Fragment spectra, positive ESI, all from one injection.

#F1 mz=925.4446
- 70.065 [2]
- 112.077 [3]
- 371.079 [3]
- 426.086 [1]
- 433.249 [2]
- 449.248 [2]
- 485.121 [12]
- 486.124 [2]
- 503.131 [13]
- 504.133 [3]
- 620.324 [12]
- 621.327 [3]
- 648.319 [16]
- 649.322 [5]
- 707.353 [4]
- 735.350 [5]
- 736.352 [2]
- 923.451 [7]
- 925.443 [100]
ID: Low-mass fragments fit 112.077 C6H10NO+, 70.065 C4H8N+. It comes off at 12.5 min.

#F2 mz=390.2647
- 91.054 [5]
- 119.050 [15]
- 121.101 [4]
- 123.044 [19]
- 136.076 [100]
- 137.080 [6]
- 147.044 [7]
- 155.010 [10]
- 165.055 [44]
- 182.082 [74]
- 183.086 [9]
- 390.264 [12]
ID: A weak lead: FA 14:1 amide of tyrosine, C23H35NO4, [M+H]+. It comes off at 12.8 min.
Annotated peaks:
  91.054 C7H7+
  119.050 C8H7O+
  121.101 C9H13+
  123.044 C7H7O2+
  136.076 C8H10NO+
  147.044 C9H7O2+
  165.055 C9H9O3+
  182.082 C9H12NO3+
  390.264 precursor

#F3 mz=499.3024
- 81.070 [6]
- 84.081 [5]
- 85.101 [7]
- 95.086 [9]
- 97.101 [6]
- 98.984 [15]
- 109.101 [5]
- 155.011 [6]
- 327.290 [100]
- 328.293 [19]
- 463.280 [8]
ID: A weak lead: LPG 17:0, C23H47O9P, [M+H]+. It comes off at 12.9 min.
Annotated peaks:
  81.070 C6H9+
  85.101 C6H13+
  95.086 C7H11+
  97.101 C7H13+
  98.984 H4O4P+
  109.101 C8H13+
  155.011 C3H8O5P+
  327.290 C20H39O3+
  463.280 C23H44O7P+

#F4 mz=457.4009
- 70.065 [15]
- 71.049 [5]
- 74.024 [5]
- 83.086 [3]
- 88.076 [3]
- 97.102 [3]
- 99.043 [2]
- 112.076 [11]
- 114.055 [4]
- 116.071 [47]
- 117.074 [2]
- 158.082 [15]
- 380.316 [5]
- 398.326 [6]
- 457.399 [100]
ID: Ranked ion formulas (unconfirmed): C26H53N2O4+, score 0.48. Losses from the precursor: C3H9N to 398.326. Low-mass fragments fit 116.071 C5H10NO2+, 114.055 C5H8NO2+, 97.102 C7H13+, 88.076 C4H10NO+, 83.086 C6H11+, 74.024 C2H4NO2+, 70.065 C4H8N+. Often a marker: 70.065 (proline immonium); isomers are possible. It comes off at 12.9 min.

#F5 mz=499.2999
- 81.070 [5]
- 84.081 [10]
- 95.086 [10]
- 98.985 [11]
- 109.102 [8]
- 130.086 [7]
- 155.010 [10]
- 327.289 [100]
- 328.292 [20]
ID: Low-mass fragments fit 109.102 C8H13+, 95.086 C7H11+, 84.081 C5H10N+. It comes off at 13.0 min.

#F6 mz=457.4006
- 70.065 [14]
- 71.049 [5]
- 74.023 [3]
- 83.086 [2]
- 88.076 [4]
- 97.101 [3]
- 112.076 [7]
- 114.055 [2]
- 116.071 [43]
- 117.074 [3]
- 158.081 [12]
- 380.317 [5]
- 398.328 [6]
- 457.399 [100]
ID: Ranked ion formulas (unconfirmed): C26H53N2O4+, score 0.42. Losses from the precursor: C3H9N to 398.328. Low-mass fragments fit 116.071 C5H10NO2+, 114.055 C5H8NO2+, 97.101 C7H13+, 88.076 C4H10NO+, 83.086 C6H11+, 74.023 C2H4NO2+, 70.065 C4H8N+. Often a marker: 70.065 (proline immonium); isomers are possible. It comes off at 13.0 min.

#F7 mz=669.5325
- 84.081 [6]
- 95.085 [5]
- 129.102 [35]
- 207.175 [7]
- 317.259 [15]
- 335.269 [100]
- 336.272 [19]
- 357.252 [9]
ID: Tentative composition C40H69N4O4+. Class: Carboxylic acids and derivatives. It comes off at 13.1 min.
Annotated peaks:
  84.081 C5H10N+
  95.085 C7H11+
  129.102 C6H13N2O+
  207.175 C14H23O+
  317.259 C20H33N2O+
  335.269 C20H35N2O2+

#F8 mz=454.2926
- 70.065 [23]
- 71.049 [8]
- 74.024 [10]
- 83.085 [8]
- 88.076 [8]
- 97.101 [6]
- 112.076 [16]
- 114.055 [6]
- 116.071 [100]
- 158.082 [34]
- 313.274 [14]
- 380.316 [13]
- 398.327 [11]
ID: A weak lead: LPE 16:0, C21H44NO7P, [M+H]+. A better scan would help confirm this. It comes off at 13.1 min.
Annotated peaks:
  70.065 C4H8N+
  71.049 C4H7O+
  74.024 C2H4NO2+
  83.085 C6H11+
  88.076 C4H10NO+
  97.101 C7H13+
  112.076 C6H10NO+
  114.055 C5H8NO2+
  116.071 C5H10NO2+
  158.082 C7H12NO3+
  313.274 C19H37O3+

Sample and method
Species: Vibrio coralliilyticus
Mass spectrometer: impact II
Material: bacterial culture from coral isolate
Extract: fresh (wet) material
